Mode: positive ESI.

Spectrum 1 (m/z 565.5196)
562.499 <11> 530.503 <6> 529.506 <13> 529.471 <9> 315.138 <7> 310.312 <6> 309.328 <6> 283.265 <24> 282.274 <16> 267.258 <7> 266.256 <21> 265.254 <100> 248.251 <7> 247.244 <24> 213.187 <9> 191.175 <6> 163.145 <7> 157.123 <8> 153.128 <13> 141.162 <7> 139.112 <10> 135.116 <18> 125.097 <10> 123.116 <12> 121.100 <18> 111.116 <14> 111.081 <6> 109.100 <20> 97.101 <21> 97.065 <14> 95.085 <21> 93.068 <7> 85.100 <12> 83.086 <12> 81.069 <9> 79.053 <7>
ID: The ion is C36H69O4+. This scan alone may not settle the call. Eluted at 587 s.

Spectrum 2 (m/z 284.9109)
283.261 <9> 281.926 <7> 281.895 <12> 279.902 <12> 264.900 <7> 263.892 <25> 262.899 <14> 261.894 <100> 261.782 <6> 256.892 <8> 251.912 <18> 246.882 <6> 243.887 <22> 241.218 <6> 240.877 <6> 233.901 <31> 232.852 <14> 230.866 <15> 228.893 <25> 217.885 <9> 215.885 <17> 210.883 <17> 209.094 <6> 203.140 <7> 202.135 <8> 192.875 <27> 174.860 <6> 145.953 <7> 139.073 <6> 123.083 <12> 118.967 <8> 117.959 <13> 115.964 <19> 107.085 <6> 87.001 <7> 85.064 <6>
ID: Likely inorganic or metal-containing ion. Eluted at 588 s.

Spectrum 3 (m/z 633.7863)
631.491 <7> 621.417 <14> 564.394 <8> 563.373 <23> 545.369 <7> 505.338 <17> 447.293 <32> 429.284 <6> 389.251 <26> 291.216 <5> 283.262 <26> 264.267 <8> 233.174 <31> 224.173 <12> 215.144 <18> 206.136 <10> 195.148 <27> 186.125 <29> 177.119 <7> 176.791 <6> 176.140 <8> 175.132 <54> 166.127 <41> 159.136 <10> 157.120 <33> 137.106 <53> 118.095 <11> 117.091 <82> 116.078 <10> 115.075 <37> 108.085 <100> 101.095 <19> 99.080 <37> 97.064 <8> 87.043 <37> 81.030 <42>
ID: Low-mass fragments fit 117.091 C6H13O2+, 115.075 C6H11O2+, 101.095 C6H13O+, 99.080 C6H11O+. Eluted at 590 s.

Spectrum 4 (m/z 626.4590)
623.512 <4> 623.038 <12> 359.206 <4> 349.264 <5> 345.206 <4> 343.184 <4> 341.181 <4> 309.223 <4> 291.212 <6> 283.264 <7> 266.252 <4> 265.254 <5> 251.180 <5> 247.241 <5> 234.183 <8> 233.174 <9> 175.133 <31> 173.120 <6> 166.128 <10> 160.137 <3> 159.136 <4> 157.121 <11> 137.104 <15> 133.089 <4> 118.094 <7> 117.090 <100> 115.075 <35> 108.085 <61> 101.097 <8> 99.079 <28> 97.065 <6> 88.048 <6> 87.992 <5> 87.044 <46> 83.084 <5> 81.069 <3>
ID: Low-mass fragments fit 117.090 C6H13O2+, 115.075 C6H11O2+, 97.065 C6H9O+, 87.044 C4H7O2+. Eluted at 591 s.

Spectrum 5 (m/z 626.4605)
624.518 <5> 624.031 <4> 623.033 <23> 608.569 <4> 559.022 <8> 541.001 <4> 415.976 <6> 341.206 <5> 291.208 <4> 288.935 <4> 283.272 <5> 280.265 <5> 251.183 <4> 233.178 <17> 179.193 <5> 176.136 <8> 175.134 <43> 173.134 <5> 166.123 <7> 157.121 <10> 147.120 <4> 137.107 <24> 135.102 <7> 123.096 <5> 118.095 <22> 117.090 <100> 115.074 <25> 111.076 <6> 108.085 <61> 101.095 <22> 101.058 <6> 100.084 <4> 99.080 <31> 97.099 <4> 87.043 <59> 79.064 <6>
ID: Low-mass fragments fit 137.107 C8H13N2+, 135.102 C6H15O3+, 117.090 C6H13O2+. Eluted at 595 s.

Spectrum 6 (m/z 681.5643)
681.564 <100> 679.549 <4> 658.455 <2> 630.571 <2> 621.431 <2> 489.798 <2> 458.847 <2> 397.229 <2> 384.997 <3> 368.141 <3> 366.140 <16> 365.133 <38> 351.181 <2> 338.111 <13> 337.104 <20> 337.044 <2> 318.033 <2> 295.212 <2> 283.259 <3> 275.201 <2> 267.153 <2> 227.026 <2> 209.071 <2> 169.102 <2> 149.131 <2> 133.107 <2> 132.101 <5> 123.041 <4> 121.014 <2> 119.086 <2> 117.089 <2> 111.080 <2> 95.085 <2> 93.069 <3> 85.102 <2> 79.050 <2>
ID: Low-mass fragments fit 132.101 C6H14NO2+, 95.085 C7H11+, 93.069 C7H9+. Eluted at 596 s.

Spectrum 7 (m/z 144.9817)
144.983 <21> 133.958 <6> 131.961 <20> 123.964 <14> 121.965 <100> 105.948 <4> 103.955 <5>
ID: Likely inorganic or metal-containing ion. Eluted at 598 s.

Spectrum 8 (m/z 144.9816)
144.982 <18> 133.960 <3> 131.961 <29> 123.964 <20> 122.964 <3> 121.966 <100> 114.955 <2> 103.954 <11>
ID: Likely inorganic or metal-containing ion. Eluted at 599 s.

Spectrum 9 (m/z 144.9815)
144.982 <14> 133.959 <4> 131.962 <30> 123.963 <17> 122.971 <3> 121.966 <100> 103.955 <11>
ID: Likely inorganic or metal-containing ion. Eluted at 600 s.

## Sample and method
Species: Homo sapiens
Mass spectrometer: maXis
Sample: clinical group: vaginal birth; extract: 90% EtOH; treatment: antibiotic use within <6 months; material: stool
Title: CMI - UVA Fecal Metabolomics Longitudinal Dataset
Tags: CMI, GNPS, Fecal, Metabolomics
Repository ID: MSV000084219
